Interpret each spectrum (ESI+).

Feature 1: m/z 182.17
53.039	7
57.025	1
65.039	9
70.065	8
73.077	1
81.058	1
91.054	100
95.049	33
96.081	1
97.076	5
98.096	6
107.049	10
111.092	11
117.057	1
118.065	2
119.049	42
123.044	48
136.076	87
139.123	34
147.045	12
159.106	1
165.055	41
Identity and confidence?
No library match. No formula scored well. Retention 669 s.

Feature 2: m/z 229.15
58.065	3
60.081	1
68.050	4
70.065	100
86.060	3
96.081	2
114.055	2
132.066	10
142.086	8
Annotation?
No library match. No formula scored well. By mass alone: 70.065 C4H8N+. Commonly read as 70.065 (proline immonium), though other structures fit. Retention 670 s.

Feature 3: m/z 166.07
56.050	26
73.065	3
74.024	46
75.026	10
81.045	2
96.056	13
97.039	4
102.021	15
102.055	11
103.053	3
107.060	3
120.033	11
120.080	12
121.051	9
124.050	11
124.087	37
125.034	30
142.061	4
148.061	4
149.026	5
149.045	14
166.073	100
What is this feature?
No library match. No formula scored well. By mass alone: 102.055 C4H8NO2+, 97.039 C4H5N2O+, 96.056 C4H6N3+, 74.024 C2H4NO2+, 56.050 C3H6N+. Retention 670 s.

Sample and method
Organism: Homo sapiens
Mass spectrometer: Q Exactive
Clinical group: resistant hypertension patients
Extract: chloroform/methanol/water (1:3:1)
Method: pHILIC, Q Exactive, positive mode MS/MS
Smoking: ExSmoker
Material: urine
Dataset: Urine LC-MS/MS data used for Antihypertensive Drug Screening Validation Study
